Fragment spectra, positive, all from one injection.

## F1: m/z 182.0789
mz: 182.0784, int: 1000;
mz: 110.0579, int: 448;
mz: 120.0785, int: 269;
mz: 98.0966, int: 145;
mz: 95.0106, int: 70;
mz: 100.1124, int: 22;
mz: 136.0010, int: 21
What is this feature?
Best ion formula, uncertain: C7H13NNaO3+. Likely class: Carboxylic acids and derivatives. Confidence 0.76. Eluted at 0.6 min.
Annotated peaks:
- 95.0106 C3H4NaO2+
- 98.0966 C6H12N+
- 110.0579 C4H9NNaO+
- 120.0785 C6H11NNa+
- 182.0784 precursor

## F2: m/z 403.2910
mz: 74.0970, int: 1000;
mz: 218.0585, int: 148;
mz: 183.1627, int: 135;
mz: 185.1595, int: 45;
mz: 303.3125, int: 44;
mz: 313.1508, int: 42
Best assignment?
By mass alone: 74.0970 C4H12N+. Ranked ion formulas (unconfirmed): C19H39N4O5+ 0.10. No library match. Eluted at 1.1 min.

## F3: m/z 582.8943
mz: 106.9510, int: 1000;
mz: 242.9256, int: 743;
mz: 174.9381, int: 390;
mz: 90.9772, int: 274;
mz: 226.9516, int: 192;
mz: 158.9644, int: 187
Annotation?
Reads as inorganic or metal-containing ion. Confidence 0.80. Eluted at 0.6 min.

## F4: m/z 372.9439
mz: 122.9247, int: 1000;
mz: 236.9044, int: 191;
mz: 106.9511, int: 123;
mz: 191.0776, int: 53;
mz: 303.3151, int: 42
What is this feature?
Reads as inorganic or metal-containing ion. Confidence 0.80. Eluted at 0.6 min.

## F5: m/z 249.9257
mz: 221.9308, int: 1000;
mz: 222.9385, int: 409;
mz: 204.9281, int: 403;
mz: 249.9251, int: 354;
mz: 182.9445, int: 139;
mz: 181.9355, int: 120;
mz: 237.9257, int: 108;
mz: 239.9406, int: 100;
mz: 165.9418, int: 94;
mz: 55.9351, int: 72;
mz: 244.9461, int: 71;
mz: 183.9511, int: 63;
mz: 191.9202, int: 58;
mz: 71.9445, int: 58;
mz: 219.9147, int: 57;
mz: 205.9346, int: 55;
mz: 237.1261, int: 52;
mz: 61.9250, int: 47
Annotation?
Reads as inorganic or metal-containing ion. Confidence 0.80. Eluted at 0.5 min.

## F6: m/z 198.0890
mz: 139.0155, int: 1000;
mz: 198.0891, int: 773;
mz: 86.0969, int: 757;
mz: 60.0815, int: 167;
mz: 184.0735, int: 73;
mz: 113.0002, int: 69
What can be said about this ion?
The ion is C6H17NO4P+. Confidence 1.00. Eluted at 0.6 min.
Annotated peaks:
- 60.0815 C3H10N+
- 86.0969 C5H12N+
- 113.0002 CH6O4P+
- 139.0155 C3H8O4P+
- 184.0735 C5H15NO4P+
- 198.0891 precursor
Structure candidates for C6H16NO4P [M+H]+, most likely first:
- 2-[hydroxy(methoxy)phosphoryl]oxyethyl-trimethylazanium, COP(=O)([O-])OCC[N+](C)(C)C: 0.30
- other: 0.70

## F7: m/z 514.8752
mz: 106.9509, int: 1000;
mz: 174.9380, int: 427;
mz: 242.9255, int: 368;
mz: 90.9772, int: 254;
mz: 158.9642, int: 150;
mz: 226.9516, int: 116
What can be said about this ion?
Reads as inorganic or metal-containing ion. Confidence 0.80. Eluted at 0.6 min.

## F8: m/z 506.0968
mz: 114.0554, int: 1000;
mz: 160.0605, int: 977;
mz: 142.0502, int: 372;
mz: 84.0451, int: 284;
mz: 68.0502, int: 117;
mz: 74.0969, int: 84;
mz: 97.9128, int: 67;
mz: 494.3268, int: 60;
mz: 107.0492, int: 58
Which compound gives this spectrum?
By mass alone: 142.0502 C6H8NO3+, 114.0554 C5H8NO2+, 107.0492 C7H7O+, 84.0451 C4H6NO+, 74.0969 C4H12N+. Possible markers: 84.0451 (glutamate or glutamine fragment). Ranked ion formulas (unconfirmed): C13H25NNaO18+ 0.25; C19H24NO13S+ 0.10. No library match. Eluted at 2.9 min.

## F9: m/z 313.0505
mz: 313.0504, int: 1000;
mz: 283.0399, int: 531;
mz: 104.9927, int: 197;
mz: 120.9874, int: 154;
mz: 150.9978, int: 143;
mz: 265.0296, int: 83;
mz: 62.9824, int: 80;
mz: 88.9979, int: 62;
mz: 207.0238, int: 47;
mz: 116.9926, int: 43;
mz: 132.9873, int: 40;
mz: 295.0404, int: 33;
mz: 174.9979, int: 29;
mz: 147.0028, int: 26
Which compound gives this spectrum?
Neutral losses: CH2O to 283.0399, C6H10O5 to 150.9978. No formula scored well. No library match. Eluted at 0.6 min.

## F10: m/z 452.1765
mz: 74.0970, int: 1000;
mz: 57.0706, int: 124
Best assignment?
By mass alone: 74.0970 C4H12N+. Ranked ion formulas (unconfirmed): C18H30NO12+ 0.45. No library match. Eluted at 0.9 min.

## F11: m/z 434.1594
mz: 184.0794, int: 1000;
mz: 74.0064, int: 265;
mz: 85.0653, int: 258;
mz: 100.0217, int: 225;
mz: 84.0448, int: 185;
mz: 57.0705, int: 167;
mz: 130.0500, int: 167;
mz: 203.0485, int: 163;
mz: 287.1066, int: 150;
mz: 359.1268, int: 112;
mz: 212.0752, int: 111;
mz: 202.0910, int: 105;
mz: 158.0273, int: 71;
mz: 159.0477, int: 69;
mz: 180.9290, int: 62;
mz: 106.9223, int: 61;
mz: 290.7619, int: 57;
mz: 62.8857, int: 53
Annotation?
Ranked ion formulas (unconfirmed): C17H28N3O8S+ 0.56. If C17H28N3O8S+: fragment formulas: 287.1066 C12H19N2O4S+, 212.0752 C10H14NO2S+, 202.0910 C9H16NO2S+, 184.0794 C9H14NOS+, 159.0477 C7H11O2S+, 158.0273 C6H8NO2S+, 130.0500 C5H8NO3+, 100.0217 C4H6NS+, 85.0653 C5H9O+, 84.0448 C4H6NO+, 74.0064 C2H4NS+, 57.0705 C4H9+. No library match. Eluted at 3.2 min.

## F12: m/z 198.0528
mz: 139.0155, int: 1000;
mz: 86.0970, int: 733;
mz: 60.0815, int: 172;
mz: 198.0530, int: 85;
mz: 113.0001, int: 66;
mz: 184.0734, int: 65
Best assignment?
[M+K]+ of C7H13NO3; a weak lead is C2:0 N-Acyl 5-aminovaleric acid, CC(=O)NCCCCC(=O)O or something close to it. Another ion of the same compound would help confirm this. Confidence 0.61. Eluted at 0.6 min.
Annotated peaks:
- 60.0815 C3H10N+
- 86.0970 C5H12N+
- 113.0001 C3H6KO2+
- 139.0155 C5H8KO2+
- 198.0530 precursor

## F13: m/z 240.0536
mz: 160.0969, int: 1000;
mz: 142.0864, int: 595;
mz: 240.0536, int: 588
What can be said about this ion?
C7H14NO6S+; most likely C7H13NO6S as [M+H]+. No structure assigned. Confidence 0.86. Eluted at 0.7 min.
Annotated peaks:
- 142.0864 C7H12NO2+
- 160.0969 C7H14NO3+
- 240.0536 precursor

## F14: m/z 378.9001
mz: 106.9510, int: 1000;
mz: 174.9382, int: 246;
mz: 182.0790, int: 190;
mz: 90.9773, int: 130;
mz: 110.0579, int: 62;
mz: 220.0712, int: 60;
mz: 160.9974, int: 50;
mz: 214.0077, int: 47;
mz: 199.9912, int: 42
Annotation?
Reads as inorganic or metal-containing ion. Confidence 0.80. Eluted at 0.6 min.

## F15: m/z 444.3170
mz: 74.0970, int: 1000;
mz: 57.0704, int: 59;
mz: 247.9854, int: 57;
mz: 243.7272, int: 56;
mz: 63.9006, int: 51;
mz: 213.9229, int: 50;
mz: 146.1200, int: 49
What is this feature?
By mass alone: 74.0970 C4H12N+, 57.0704 C4H9+. No formula scored well. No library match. Eluted at 2.8 min.

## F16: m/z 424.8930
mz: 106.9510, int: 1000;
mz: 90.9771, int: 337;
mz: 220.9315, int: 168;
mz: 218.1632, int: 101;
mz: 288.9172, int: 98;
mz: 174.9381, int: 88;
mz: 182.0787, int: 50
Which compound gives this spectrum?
Reads as inorganic or metal-containing ion. Confidence 0.80. Eluted at 0.6 min.

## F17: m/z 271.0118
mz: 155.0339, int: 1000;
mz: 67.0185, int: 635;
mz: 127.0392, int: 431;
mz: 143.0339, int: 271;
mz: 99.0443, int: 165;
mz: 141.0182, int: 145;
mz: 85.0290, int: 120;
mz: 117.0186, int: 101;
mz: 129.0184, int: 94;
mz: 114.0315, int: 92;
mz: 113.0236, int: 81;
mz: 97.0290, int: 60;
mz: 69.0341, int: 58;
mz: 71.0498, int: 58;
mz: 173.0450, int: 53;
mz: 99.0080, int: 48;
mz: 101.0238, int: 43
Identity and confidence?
C7H11O9S+; most likely C7H10O9S as [M+H]+. No structure assigned. Confidence 0.93. Eluted at 1.2 min.
Annotated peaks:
- 67.0185 C4H3O+
- 69.0341 C4H5O+
- 71.0498 C4H7O+
- 85.0290 C4H5O2+
- 97.0290 C5H5O2+
- 99.0080 C4H3O3+
- 99.0443 C5H7O2+
- 101.0238 C4H5O3+
- 113.0236 C5H5O3+
- 117.0186 C4H5O4+
- 127.0392 C6H7O3+
- 129.0184 C5H5O4+
- 141.0182 C6H5O4+
- 143.0339 C6H7O4+
- 173.0450 C7H9O5+
Structure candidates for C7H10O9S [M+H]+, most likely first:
- COC1=C(O)C(=O)OC1C(O)COS(=O)(=O)O (in silico): 0.05
- COC1=C(OS(=O)(=O)O)C(=O)OC1C(O)CO (in silico): 0.04
- COC1=C(O)C(C(CO)OS(=O)(=O)O)OC1=O (in silico): 0.03
- other: 0.88

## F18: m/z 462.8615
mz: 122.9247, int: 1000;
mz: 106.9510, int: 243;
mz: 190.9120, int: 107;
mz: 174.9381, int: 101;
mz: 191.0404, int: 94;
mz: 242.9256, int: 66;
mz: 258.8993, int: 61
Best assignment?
Reads as inorganic or metal-containing ion. Confidence 0.80. Eluted at 0.6 min.

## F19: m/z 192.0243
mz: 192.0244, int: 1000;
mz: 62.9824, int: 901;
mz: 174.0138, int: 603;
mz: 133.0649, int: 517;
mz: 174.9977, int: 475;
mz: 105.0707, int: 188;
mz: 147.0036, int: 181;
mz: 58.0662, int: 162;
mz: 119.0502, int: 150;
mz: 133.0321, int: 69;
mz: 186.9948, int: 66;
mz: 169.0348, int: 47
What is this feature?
Neutral losses: NH3 to 174.9977, H2O to 174.0138, CH3NO to 147.0036, C5H7NO3 to 62.9824. No formula scored well. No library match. Eluted at 0.6 min.

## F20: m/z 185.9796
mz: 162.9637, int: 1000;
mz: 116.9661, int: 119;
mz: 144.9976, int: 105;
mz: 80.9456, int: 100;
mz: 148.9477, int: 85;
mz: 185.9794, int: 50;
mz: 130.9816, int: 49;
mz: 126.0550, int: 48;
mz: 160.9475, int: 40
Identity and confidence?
Reads as inorganic or metal-containing ion. Confidence 0.80. Eluted at 0.8 min.

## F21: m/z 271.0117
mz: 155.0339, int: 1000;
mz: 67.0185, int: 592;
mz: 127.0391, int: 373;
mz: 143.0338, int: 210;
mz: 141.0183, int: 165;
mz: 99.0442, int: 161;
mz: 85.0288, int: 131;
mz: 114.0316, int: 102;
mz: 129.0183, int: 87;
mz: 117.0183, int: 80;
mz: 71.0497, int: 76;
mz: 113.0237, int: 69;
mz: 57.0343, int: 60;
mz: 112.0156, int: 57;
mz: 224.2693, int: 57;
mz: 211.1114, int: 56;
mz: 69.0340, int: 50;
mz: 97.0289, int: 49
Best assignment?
C7H11O9S+; most likely C7H10O9S as [M+H]+. No structure assigned. Confidence 0.93. Eluted at 0.7 min.
Annotated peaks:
- 57.0343 C3H5O+
- 67.0185 C4H3O+
- 69.0340 C4H5O+
- 71.0497 C4H7O+
- 85.0288 C4H5O2+
- 97.0289 C5H5O2+
- 99.0442 C5H7O2+
- 113.0237 C5H5O3+
- 117.0183 C4H5O4+
- 127.0391 C6H7O3+
- 129.0183 C5H5O4+
- 141.0183 C6H5O4+
- 143.0338 C6H7O4+
Structure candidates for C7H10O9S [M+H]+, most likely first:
- COC1=C(O)C(=O)OC1C(O)COS(=O)(=O)O (in silico): 0.05
- COC1=C(OS(=O)(=O)O)C(=O)OC1C(O)CO (in silico): 0.04
- COC1=C(O)C(C(CO)OS(=O)(=O)O)OC1=O (in silico): 0.03
- other: 0.88

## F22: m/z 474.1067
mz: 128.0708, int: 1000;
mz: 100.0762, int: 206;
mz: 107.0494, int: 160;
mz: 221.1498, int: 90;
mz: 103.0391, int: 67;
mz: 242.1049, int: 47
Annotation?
By mass alone: 128.0708 C6H10NO2+, 107.0494 C7H7O+, 103.0391 C4H7O3+, 100.0762 C5H10NO+. No formula scored well. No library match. Eluted at 3.1 min.

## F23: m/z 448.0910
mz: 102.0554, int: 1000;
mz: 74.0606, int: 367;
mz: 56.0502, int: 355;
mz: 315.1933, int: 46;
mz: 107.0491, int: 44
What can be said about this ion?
By mass alone: 102.0554 C4H8NO2+, 74.0606 C3H8NO+. No formula scored well. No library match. Eluted at 2.9 min.

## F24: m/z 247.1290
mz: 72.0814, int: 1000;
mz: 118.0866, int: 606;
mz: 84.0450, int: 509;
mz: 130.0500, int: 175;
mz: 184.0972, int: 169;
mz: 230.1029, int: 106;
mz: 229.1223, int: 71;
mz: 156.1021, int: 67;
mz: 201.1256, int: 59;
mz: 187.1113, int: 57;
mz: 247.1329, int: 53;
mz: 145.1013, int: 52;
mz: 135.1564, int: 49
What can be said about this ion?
[M+H]+ of C10H18N2O5, probably gamma-glutamylvaline, CC(C)C(NC(=O)CCC(N)C(=O)O)C(=O)O. Likely class: Carboxylic acids and derivatives. Confidence 0.70. Eluted at 1.0 min.
Annotated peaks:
- 72.0814 C4H10N+ valine immonium
- 84.0450 C4H6NO+
- 118.0866 C5H12NO2+ (piece *NC(C(=O)O)C(C)C)
- 130.0500 C5H8NO3+ (piece *C(=O)CCC(N)C(=O)O)
- 156.1021 C8H14NO2+
- 184.0972 C9H14NO3+
- 230.1029 C10H16NO5+
Structure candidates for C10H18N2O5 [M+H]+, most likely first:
- gamma-glutamylvaline, CC(C)C(NC(=O)CCC(N)C(=O)O)C(=O)O: 0.70
- 2-amino-5-[[(1S)-1-carboxybutyl]amino]-5-oxopentanoic acid, CCCC(NC(=O)CCC(N)C(=O)O)C(=O)O: 0.04
- other: 0.26

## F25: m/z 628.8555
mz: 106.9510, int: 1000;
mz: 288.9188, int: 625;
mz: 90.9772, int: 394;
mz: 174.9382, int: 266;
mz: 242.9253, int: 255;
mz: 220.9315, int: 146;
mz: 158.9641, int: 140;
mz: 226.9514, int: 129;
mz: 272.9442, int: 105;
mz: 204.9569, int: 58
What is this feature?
Reads as inorganic or metal-containing ion. Confidence 0.80. Eluted at 0.6 min.

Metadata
Source given for the study: environmental samples
Acquired on: Q Exactive HF
Study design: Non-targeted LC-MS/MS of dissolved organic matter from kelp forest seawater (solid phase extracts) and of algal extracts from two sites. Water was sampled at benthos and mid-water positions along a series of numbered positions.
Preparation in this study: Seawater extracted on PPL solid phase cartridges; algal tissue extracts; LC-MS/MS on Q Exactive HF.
Setting: kelp forest site 2
Material: algal tissue extract
Dataset: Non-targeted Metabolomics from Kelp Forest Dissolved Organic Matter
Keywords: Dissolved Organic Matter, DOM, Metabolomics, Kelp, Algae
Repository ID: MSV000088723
